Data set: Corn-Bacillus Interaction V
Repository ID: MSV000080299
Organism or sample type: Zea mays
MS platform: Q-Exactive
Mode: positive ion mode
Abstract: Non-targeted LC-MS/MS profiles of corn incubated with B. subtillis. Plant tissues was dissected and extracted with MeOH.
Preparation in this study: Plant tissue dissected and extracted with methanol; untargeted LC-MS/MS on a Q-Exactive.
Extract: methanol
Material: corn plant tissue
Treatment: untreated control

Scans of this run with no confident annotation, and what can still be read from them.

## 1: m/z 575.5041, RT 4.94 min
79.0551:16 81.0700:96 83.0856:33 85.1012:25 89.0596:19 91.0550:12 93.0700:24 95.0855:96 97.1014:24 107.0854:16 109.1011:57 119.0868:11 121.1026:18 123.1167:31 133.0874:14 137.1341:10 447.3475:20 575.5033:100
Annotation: Ion formula probably C37H67O4+. This spectrum alone may not be enough to confirm it.
Peak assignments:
575.5033: C37H67O4+ precursor
447.3475: C28H47O4+
123.1167: C9H15+
109.1011: C8H13+
107.0854: C8H11+
97.1014: C7H13+
95.0855: C7H11+
93.0700: C7H9+
91.0550: C7H7+
85.1012: C6H13+
83.0856: C6H11+
81.0700: C6H9+
79.0551: C6H7+

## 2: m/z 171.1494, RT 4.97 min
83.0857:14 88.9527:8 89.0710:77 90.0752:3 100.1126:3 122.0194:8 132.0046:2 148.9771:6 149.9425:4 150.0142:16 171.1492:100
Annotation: Ion C9H19N2O+, likely [M+H]+ of C9H18N2O; structure open. A better scan would help confirm this.
Chance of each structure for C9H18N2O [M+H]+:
1-Cyclohexyl-3-ethylurea, CCNC(=O)NC1CCCCC1 (0.11)
other (0.89)
Peak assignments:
171.1492: C9H19N2O+ precursor
89.0710: C3H9N2O+ (C6H10 lost)
83.0857: C6H11+ (C3H8N2O lost)

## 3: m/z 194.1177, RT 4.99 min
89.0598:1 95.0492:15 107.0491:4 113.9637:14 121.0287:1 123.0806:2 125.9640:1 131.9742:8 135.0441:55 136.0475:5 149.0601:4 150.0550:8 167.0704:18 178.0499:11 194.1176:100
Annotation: Ion C11H16NO2+, likely [M+H]+ of C11H15NO2; structure open.
Peak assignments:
194.1176: C11H16NO2+ precursor
150.0550: C8H8NO2+ (C3H8 lost)
149.0601: C9H9O2+ (C2H7N lost)
135.0441: C8H7O2+ (C3H9N lost)
123.0806: C8H11O+ (C3H5NO lost)
107.0491: C7H7O+ (C4H9NO lost)
95.0492: C6H7O+ (C5H9NO lost)

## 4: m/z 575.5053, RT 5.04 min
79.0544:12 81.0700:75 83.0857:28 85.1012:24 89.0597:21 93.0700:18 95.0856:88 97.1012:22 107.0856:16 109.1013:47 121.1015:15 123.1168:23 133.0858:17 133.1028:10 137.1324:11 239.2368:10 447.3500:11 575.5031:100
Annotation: Ion C37H67O4+, likely [M+H-H2O]+ of C37H68O5; structure open. Class: Glycerolipids.
Peak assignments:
575.5031: C37H67O4+ precursor
239.2368: C16H31O+
137.1324: C10H17+
123.1168: C9H15+
121.1015: C9H13+
109.1013: C8H13+
107.0856: C8H11+
97.1012: C7H13+
95.0856: C7H11+
93.0700: C7H9+
85.1012: C6H13+
83.0857: C6H11+
81.0700: C6H9+
79.0544: C6H7+

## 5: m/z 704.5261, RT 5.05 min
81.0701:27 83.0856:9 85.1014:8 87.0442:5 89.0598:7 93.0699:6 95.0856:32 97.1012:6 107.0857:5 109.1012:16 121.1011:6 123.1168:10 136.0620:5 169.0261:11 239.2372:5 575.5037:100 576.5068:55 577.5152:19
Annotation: Ion C38H75NO8P+, likely [M+NH4]+ of C38H71O8P; structure open. Class: Glycerophospholipids.
Chance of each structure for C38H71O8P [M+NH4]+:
CCCCCC=CCC=CCCCCCCCC(=O)OC(COC(=O)CCCCCCCCCCCCCCC)COP(=O)(O)OC (0.30)
CCCCCC=CCC=CCCCCCCCC(=O)OCC(COP(=O)(O)OC)OC(=O)CCCCCCCCCCCCCCC (in silico) (0.04)
other (0.66)
Peak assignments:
575.5037: C37H67O4+
239.2372: C16H31O+
169.0261: C4H10O5P+
123.1168: C9H15+
121.1011: C9H13+
109.1012: C8H13+
107.0857: C8H11+
97.1012: C7H13+
95.0856: C7H11+
93.0699: C7H9+
87.0442: C4H7O2+
85.1014: C6H13+
83.0856: C6H11+
81.0701: C6H9+

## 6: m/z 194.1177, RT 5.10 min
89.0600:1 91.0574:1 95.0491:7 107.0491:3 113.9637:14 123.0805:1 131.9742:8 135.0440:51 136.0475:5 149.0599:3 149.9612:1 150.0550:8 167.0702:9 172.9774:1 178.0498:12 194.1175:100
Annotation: Ion C11H16NO2+, likely [M+H]+ of C11H15NO2; structure open.
Peak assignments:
194.1175: C11H16NO2+ precursor
150.0550: C8H8NO2+ (C3H8 lost)
149.0599: C9H9O2+ (C2H7N lost)
135.0440: C8H7O2+ (C3H9N lost)
107.0491: C7H7O+ (C4H9NO lost)
95.0491: C6H7O+ (C5H9NO lost)

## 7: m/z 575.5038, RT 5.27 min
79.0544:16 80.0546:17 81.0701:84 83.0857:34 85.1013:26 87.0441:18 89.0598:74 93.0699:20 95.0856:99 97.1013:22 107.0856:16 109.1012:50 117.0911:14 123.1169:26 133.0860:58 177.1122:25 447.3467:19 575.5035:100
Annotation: Ion C37H67O4+, likely [M+H-H2O]+ of C37H68O5; structure open. Class: Glycerolipids.
Peak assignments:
575.5035: C37H67O4+ precursor
447.3467: C28H47O4+
123.1169: C9H15+
117.0911: C6H13O2+
109.1012: C8H13+
107.0856: C8H11+
97.1013: C7H13+
95.0856: C7H11+
93.0699: C7H9+
87.0441: C4H7O2+
85.1013: C6H13+
83.0857: C6H11+
81.0701: C6H9+
79.0544: C6H7+

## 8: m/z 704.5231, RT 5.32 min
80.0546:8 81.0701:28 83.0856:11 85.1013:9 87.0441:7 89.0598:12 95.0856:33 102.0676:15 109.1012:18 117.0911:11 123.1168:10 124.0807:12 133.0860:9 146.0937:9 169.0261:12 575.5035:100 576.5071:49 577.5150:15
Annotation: [M+NH4]+ of C38H71O8P; a weak lead is CCCCC=CCC=CCCCCCCCC(=O)OC(COC(=O)CCCCCCCCCCCCCCCC)COP(=O)(O)OC or something close to it. Class: Glycerophospholipids.
Chance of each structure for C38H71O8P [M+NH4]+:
CCCCCC=CCC=CCCCCCCCC(=O)OC(COC(=O)CCCCCCCCCCCCCCC)COP(=O)(O)OC (0.30)
CCCCC=CCC=CCCCCCCCC(=O)OC(COC(=O)CCCCCCCCCCCCCCCC)COP(=O)(O)OC (0.17)
CCCCCC=CCCCCCCCC(=O)OCC(COP(=O)(O)OC)OC(=O)CCCCCCCC=CCCCCCCCCC (0.07)
CCCC=CCC=CCCCCCCCC(=O)OC(COC(=O)CCCCCCCCCCCCCCCCC)COP(=O)(O)OC (0.06)
CCCCCC=CCC=CCCCCCCCCCC(=O)OC(COC(=O)CCCCCCCCCCCCC)COP(=O)(O)OC (0.05)
other (0.35)
Peak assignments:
575.5035: C37H67O4+
169.0261: C4H10O5P+
123.1168: C9H15+
117.0911: C6H13O2+
109.1012: C8H13+
95.0856: C7H11+
87.0441: C4H7O2+
85.1013: C6H13+
83.0856: C6H11+
81.0701: C6H9+

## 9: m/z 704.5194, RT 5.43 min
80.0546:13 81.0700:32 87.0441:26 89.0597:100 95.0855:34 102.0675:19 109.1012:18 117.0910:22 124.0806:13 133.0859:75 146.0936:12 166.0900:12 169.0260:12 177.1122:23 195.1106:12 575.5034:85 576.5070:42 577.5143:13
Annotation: Ion formula probably C38H75NO8P+. A better scan would help confirm this.
Chance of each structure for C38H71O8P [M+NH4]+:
CCCCCC=CCC=CCCCCCCCC(=O)OC(COC(=O)CCCCCCCCCCCCCCC)COP(=O)(O)OC (0.19)
CCCCC=CCC=CCCCCCCCC(=O)OC(COC(=O)CCCCCCCCCCCCCCCC)COP(=O)(O)OC (0.03)
other (0.78)
Peak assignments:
575.5034: C37H67O4+
169.0260: C4H10O5P+
117.0910: C6H13O2+
109.1012: C8H13+
95.0855: C7H11+
87.0441: C4H7O2+
81.0700: C6H9+

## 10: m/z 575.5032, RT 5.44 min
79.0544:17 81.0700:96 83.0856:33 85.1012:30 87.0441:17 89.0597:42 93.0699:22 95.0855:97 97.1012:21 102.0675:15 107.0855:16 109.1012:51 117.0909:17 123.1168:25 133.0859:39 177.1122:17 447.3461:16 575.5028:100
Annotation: Ion C37H67O4+, likely [M+H-H2O]+ of C37H68O5; structure open. Class: Glycerolipids.
Peak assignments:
575.5028: C37H67O4+ precursor
447.3461: C28H47O4+
123.1168: C9H15+
117.0909: C6H13O2+
109.1012: C8H13+
107.0855: C8H11+
97.1012: C7H13+
95.0855: C7H11+
93.0699: C7H9+
87.0441: C4H7O2+
85.1012: C6H13+
83.0856: C6H11+
81.0700: C6H9+
79.0544: C6H7+

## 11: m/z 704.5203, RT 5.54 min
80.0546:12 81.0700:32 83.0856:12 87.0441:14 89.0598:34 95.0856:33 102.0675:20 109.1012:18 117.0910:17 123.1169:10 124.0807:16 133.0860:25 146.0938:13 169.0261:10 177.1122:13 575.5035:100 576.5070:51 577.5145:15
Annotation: Ion C38H75NO8P+, likely [M+NH4]+ of C38H71O8P; structure open. Class: Glycerophospholipids.
Chance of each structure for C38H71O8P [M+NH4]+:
CCCCCC=CCC=CCCCCCCCC(=O)OC(COC(=O)CCCCCCCCCCCCCCC)COP(=O)(O)OC (0.30)
CCCCCC=CCC=CCCCCCCCC(=O)OCC(COP(=O)(O)OC)OC(=O)CCCCCCCCCCCCCCC (in silico) (0.04)
other (0.66)
Peak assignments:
575.5035: C37H67O4+
169.0261: C4H10O5P+
123.1169: C9H15+
117.0910: C6H13O2+
109.1012: C8H13+
95.0856: C7H11+
87.0441: C4H7O2+
83.0856: C6H11+
81.0700: C6H9+

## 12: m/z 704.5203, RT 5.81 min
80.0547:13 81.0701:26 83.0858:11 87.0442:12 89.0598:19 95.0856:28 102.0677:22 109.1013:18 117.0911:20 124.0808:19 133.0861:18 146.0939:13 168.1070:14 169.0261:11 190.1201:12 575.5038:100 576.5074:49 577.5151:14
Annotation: Ion formula probably C38H75NO8P+. Class: Glycerophospholipids.
Peak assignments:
575.5038: C37H67O4+
169.0261: C4H10O5P+
117.0911: C6H13O2+
109.1013: C8H13+
95.0856: C7H11+
87.0442: C4H7O2+
83.0858: C6H11+
81.0701: C6H9+

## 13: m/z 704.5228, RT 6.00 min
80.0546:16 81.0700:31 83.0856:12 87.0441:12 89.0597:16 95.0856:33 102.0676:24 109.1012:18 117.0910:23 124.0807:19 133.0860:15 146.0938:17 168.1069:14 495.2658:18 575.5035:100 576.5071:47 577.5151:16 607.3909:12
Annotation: Ion formula C38H75NO8P+; adduct and structure open. Class: Glycerophospholipids.
Peak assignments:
575.5035: C37H67O4+
117.0910: C6H13O2+
109.1012: C8H13+
95.0856: C7H11+
87.0441: C4H7O2+
83.0856: C6H11+
81.0700: C6H9+

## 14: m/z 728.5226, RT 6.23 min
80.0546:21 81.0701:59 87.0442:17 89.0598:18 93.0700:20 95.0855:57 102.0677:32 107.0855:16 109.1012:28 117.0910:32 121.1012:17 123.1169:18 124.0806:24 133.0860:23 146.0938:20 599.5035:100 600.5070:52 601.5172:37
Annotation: [M+NH4]+ of C40H71O8P; a weak lead is CCCCCC=CCC=CCCCCCCCC(=O)OCC(COP(=O)(O)OC)OC(=O)CCCCCCCC=CCC=CCCCCC or something close to it.
Chance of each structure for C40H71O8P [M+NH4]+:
CCCCCC=CCC=CCCCCCCCC(=O)OCC(COP(=O)(O)OC)OC(=O)CCCCCCCC=CCC=CCCCCC (0.67)
CCC=CCC=CCC=CCCCCCCCCCC(=O)OC(COC(=O)CCCCCCCC=CCCCCCC)COP(=O)(O)OC (0.03)
other (0.30)
Peak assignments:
601.5172: C39H69O4+
599.5035: C39H67O4+
123.1169: C9H15+
121.1012: C9H13+
117.0910: C6H13O2+
109.1012: C8H13+
107.0855: C8H11+
95.0855: C7H11+
93.0700: C7H9+
87.0442: C4H7O2+
81.0701: C6H9+
